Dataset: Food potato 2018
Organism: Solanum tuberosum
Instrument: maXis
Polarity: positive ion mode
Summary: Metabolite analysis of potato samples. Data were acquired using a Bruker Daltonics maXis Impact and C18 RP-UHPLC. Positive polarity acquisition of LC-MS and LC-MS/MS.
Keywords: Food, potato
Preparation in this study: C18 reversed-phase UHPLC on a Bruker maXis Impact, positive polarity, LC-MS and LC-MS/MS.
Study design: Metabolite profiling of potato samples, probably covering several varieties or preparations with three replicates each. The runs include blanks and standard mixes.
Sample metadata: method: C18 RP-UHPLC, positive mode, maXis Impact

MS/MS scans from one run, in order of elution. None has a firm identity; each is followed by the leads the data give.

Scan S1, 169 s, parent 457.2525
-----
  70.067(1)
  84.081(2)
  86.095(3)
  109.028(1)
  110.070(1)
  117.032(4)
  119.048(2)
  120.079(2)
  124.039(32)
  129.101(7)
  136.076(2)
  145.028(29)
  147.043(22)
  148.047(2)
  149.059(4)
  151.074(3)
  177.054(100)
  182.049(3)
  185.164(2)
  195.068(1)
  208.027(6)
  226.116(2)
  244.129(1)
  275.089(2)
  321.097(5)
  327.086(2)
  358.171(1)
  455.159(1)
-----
Tentative formulas, best first: C22H37N2O8+, score 0.14.

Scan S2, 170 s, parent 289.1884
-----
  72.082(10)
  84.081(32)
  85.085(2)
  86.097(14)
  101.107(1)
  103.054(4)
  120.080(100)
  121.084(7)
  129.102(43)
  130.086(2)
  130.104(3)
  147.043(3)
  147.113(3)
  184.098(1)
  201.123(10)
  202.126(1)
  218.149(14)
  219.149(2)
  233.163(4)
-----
Low-mass fragments fit 120.080 C8H10N+, 86.097 C5H12N+, 84.081 C5H10N+. Tentative formulas, best first: C17H25N2O2+, score 0.22.

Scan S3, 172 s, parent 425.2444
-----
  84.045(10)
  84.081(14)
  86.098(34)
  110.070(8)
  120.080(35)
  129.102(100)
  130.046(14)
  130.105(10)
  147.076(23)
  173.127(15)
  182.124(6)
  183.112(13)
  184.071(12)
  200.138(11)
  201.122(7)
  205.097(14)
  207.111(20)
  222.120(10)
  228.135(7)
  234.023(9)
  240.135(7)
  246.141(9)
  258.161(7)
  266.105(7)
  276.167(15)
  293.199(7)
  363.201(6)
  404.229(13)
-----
Low-mass fragments fit 84.081 C5H10N+, 84.045 C4H6NO+.

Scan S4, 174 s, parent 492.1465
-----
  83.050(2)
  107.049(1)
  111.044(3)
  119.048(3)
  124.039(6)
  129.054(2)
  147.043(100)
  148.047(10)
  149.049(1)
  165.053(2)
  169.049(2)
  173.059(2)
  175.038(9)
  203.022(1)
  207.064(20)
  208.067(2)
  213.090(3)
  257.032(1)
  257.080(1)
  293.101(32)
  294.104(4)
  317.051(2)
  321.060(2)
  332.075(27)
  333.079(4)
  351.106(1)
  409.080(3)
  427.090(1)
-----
Likely formula C23H25NO11 ([M+H]+, ion C23H26NO11+). A better scan would help confirm this. Estimated probability 0.88.
Peaks: 124.039 C6H6NO2+; 147.043 C9H7O2+; 175.038 C10H7O3+; 207.064 C11H11O4+; 293.101 C15H17O6+; 332.075 C16H14NO7+
Structure candidates for C23H25NO11 [M+H]+, most likely first: COc1cc(C=CC(=O)OCC2OC(OC(=O)c3cccnc3)C(O)C(O)C2O)cc(OC)c1O (in silico) 0.17; something else 0.83

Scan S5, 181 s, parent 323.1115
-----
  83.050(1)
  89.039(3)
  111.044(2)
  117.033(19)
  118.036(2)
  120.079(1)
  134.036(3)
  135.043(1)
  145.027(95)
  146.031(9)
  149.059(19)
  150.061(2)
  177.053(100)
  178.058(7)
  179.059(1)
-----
[M+H-H2O]+ of C16H20O8; a weak lead is COc1cc(C=CC(=O)OC2C(C)OC(O)C(O)C2O)ccc1O or something close to it. Likely class: Cinnamic acids and derivatives. Estimated probability 0.52.
Peaks: 117.033 C8H5O+; 145.027 C9H5O2+; 149.059 C9H9O2+; 177.053 C10H9O3+
Structure candidates for C16H20O8 [M+H-H2O]+, most likely first: COc1cc(C=CC(=O)OC2C(C)OC(O)C(O)C2O)ccc1O 0.40; COc1cc(C=CC(=O)OC2C(O)C(C)OC(O)C2O)ccc1O 0.06; COc1cc(C=CC(=O)OC2C(O)OC(C)C(O)C2O)ccc1O 0.06; something else 0.48

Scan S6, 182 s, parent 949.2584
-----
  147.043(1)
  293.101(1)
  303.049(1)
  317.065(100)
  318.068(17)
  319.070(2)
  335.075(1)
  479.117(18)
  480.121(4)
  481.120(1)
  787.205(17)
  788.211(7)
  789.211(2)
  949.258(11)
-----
[M]+ of C43H49O24; a weak lead is COc1cc(-c2[o+]c3cc(O)cc(OC4OC(CO)C(O)C(O)C4O)c3cc2OC2OC(COC3OC(C)C(OC(=O)C=Cc4ccc(O)c(O)c4)C(O)C3O)C(O)C(O)C2O)cc(O)c1O or something close to it. Likely class: Flavonoids. Estimated probability 0.53.
Peaks: 317.065 C16H13O7+; 479.117 C22H23O12+; 787.205 C37H39O19+; 949.258 precursor
Structure candidates for C43H49O24 [M]+, most likely first: COc1cc(-c2[o+]c3cc(O)cc(OC4OC(CO)C(O)C(O)C4O)c3cc2OC2OC(COC3OC(C)C(OC(=O)C=Cc4ccc(O)c(O)c4)C(O)C3O)C(O)C(O)C2O)cc(O)c1O 0.38; COc1cc(-c2[o+]c3cc(O)cc(OC4OC(CO)C(O)C(O)C4O)c3cc2OC2OC(COC3OC(C)C(O)C(O)C3O)C(O)C(OC(=O)C=Cc3ccc(O)c(O)c3)C2O)cc(O)c1O 0.06; something else 0.56

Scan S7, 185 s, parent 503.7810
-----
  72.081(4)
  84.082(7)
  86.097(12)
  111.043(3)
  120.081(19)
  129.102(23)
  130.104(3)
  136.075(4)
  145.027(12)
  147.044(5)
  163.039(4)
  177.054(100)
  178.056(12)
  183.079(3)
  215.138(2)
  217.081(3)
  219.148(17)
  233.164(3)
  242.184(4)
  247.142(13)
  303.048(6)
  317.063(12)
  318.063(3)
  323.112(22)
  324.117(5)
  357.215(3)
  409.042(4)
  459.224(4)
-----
Low-mass fragments fit 120.081 C8H10N+, 86.097 C5H12N+.

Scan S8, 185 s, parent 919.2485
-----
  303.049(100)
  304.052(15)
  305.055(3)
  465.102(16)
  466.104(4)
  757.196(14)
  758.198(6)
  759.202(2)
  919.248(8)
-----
[M]+ of C42H47O23; a weak lead is Delphinidin-3-coumaroyl rutinoside-5-glucoside, CC1OC(OCC2OC(Oc3cc4c(OC5OC(CO)C(O)C(O)C5O)cc(O)cc4[o+]c3-c3cc(O)c(O)c(O)c3)C(O)C(O)C2O)C(O)C(O)C1OC(=O)C=Cc1ccc(O)cc1 or something close to it. Likely class: Flavonoids. Estimated probability 0.54.
Peaks: 303.049 C15H11O7+; 465.102 C21H21O12+; 757.196 C36H37O18+; 919.248 precursor
Structure candidates for C42H47O23 [M]+, most likely first: Delphinidin-3-coumaroyl rutinoside-5-glucoside, CC1OC(OCC2OC(Oc3cc4c(OC5OC(CO)C(O)C(O)C5O)cc(O)cc4[o+]c3-c3cc(O)c(O)c(O)c3)C(O)C(O)C2O)C(O)C(O)C1OC(=O)C=Cc1ccc(O)cc1 0.54; CC1OC(OCC2OC(Oc3cc4c(OC5OC(CO)C(O)C(O)C5O)cc(O)cc4[o+]c3-c3cc(O)c(O)c(O)c3)C(O)C(O)C2O)C(O)C(OC(=O)C=Cc2ccc(O)cc2)C1O 0.04; something else 0.42

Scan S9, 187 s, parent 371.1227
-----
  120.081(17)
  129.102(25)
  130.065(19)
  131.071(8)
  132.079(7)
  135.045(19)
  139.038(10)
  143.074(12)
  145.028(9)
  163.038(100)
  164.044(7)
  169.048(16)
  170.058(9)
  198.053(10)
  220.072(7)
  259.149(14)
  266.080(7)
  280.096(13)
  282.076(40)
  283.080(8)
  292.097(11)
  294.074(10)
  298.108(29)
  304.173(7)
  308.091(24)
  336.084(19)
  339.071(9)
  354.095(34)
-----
Ion formula probably C19H19N2O6+. Estimated probability 0.82.
Peaks: 120.081 C8H10N+; 130.065 C9H8N+; 132.079 C9H10N+; 135.045 C8H7O2+; 139.038 C7H7O3+; 145.028 C9H5O2+; 163.038 C9H7O3+; 169.048 C8H9O4+; 170.058 C11H8NO+; 198.053 C12H8NO2+; 266.080 C16H12NO3+; 280.096 C17H14NO3+; 282.076 C16H12NO4+; 292.097 C18H14NO3+; 294.074 C17H12NO4+; 298.108 C17H16NO4+; 308.091 C18H14NO4+; 336.084 C19H14NO5+; 354.095 C19H16NO6+
Structure candidates for C19H15NO6 [M+NH4]+, most likely first: O=C(O)Cc1c[nH]c2ccc(OC(=O)C=Cc3ccc(O)c(O)c3)cc12 (in silico) 0.16; something else 0.84

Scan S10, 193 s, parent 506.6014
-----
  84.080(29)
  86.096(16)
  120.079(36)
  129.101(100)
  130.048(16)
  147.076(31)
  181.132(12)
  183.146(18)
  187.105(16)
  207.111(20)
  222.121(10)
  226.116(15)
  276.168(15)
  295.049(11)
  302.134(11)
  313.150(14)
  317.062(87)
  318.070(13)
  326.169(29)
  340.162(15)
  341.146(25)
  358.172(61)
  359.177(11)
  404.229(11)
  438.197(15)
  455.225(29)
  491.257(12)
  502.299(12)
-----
Low-mass fragments fit 86.096 C5H12N+, 84.080 C5H10N+.

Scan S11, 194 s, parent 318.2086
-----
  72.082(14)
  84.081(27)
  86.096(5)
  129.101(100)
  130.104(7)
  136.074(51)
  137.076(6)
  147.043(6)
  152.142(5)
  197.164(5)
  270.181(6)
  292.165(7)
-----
Low-mass fragments fit 86.096 C5H12N+, 84.081 C5H10N+.

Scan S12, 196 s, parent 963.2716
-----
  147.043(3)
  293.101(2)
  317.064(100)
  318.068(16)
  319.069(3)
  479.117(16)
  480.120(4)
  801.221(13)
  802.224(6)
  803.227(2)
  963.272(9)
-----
[M]+ of C44H51O24; a weak lead is COc1cc(C=CC(=O)OC2C(C)OC(OCC3OC(Oc4cc5c(OC6OC(CO)C(O)C(O)C6O)cc(O)cc5[o+]c4-c4cc(O)c(O)c(OC)c4)C(O)C(O)C3O)C(O)C2O)ccc1O or something close to it. Likely class: Flavonoids. Estimated probability 0.53.
Peaks: 317.064 C16H13O7+; 479.117 C22H23O12+; 801.221 C38H41O19+; 963.272 precursor
Structure candidates for C44H51O24 [M]+, most likely first: COc1cc(C=CC(=O)OC2C(C)OC(OCC3OC(Oc4cc5c(OC6OC(CO)C(O)C(O)C6O)cc(O)cc5[o+]c4-c4cc(O)c(O)c(OC)c4)C(O)C(O)C3O)C(O)C2O)ccc1O 0.33; COc1ccc(C=CC(=O)OC2C(C)OC(OCC3OC(Oc4cc5c(OC6OC(CO)C(O)C(O)C6O)cc(O)cc5[o+]c4-c4cc(O)c(O)c(OC)c4)C(O)C(O)C3O)C(O)C2O)cc1O 0.04; COc1cc(C=CC(=O)OC2C(O)C(C)OC(OC3C(CO)OC(Oc4cc5c(OC6OC(CO)C(O)C(O)C6O)cc(O)cc5[o+]c4-c4cc(O)c(O)c(OC)c4)C(O)C3O)C2O)ccc1O 0.04; something else 0.59

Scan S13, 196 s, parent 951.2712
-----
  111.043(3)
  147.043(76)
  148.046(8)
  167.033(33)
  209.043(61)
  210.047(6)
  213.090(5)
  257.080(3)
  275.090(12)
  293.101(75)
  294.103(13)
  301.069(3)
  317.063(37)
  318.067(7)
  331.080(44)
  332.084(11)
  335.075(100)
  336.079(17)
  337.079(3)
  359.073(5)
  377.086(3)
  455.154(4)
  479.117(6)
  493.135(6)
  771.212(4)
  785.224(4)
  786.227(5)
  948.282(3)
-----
Likely formula C43H50O24 ([M+H]+, ion C43H51O24+). Likely class: Flavonoids. Estimated probability 0.81.
Peaks: 147.043 C9H7O2+; 167.033 C8H7O4+; 209.043 C10H9O5+; 213.090 C14H13O2+; 275.090 C15H15O5+; 293.101 C15H17O6+; 317.063 C16H13O7+; 331.080 C17H15O7+; 335.075 C16H15O8+; 359.073 C18H15O8+; 479.117 C22H23O12+; 785.224 C38H41O18+

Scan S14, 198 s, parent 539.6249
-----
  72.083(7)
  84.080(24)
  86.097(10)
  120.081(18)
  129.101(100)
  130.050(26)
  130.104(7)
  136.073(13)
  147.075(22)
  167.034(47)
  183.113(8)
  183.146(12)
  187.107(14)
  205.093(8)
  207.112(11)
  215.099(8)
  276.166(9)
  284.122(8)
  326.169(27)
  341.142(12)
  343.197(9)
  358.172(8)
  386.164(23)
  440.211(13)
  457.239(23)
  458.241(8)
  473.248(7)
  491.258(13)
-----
Low-mass fragments fit 130.050 C5H8NO3+, 120.081 C8H10N+, 86.097 C5H12N+, 84.080 C5H10N+.

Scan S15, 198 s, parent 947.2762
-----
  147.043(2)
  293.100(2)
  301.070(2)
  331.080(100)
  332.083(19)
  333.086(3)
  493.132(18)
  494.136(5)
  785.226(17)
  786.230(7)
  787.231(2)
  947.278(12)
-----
[M]+ of C44H51O23; a weak lead is Malvidin-3-(p-coumaroyl)-rutinoside-5-glucoside, COc1cc(-c2[o+]c3cc(O)cc(OC4OC(CO)C(O)C(O)C4O)c3cc2OC2OC(COC3OC(C)C(OC(=O)C=Cc4ccc(O)cc4)C(O)C3O)C(O)C(O)C2O)cc(OC)c1O or something close to it. Likely class: Flavonoids. Estimated probability 0.52.
Peaks: 331.080 C17H15O7+; 493.132 C23H25O12+; 785.226 C38H41O18+; 947.278 precursor
Structure candidates for C44H51O23 [M]+, most likely first: Malvidin-3-(p-coumaroyl)-rutinoside-5-glucoside, COc1cc(-c2[o+]c3cc(O)cc(OC4OC(CO)C(O)C(O)C4O)c3cc2OC2OC(COC3OC(C)C(OC(=O)C=Cc4ccc(O)cc4)C(O)C3O)C(O)C(O)C2O)cc(OC)c1O 0.52; COc1cc(-c2[o+]c3cc(O)cc(OC4OC(CO)C(O)C(O)C4O)c3cc2OC2OC(COC3OC(C)C(O)C(O)C3O)C(O)C(OC(=O)C=Cc3ccc(O)cc3)C2O)cc(OC)c1O 0.04; something else 0.44

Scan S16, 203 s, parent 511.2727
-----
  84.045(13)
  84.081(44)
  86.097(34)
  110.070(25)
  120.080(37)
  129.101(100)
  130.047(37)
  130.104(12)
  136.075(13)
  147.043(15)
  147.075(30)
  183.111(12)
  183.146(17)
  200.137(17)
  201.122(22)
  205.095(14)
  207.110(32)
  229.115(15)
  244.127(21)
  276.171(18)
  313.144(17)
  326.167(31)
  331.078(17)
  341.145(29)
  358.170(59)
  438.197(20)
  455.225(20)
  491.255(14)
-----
Low-mass fragments fit 147.075 C5H11N2O3+, 120.080 C8H10N+, 86.097 C5H12N+, 84.081 C5H10N+, 84.045 C4H6NO+.

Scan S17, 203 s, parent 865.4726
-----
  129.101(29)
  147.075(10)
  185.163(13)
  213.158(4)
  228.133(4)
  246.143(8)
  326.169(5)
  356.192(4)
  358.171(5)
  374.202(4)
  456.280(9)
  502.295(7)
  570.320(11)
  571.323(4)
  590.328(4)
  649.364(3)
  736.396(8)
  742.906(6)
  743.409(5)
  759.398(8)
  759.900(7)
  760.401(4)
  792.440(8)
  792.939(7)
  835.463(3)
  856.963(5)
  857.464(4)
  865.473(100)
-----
Mass differences fit CH2O to 835.463.

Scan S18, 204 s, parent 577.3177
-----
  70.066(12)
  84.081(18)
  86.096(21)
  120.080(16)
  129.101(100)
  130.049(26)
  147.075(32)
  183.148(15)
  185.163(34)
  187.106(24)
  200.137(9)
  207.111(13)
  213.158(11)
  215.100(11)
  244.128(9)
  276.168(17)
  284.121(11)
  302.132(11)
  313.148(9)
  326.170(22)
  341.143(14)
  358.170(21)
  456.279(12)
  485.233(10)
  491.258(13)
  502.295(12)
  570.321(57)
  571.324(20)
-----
Low-mass fragments fit 147.075 C5H11N2O3+, 86.096 C5H12N+, 84.081 C5H10N+, 70.066 C4H8N+.

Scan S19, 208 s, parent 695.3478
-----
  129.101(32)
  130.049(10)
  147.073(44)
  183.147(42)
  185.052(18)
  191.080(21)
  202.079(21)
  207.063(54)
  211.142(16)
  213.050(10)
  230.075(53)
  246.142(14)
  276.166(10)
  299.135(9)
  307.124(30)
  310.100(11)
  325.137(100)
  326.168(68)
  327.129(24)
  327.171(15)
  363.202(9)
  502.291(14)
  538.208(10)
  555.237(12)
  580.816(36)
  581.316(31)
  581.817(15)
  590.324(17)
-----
Low-mass fragments fit 130.049 C5H8NO3+.
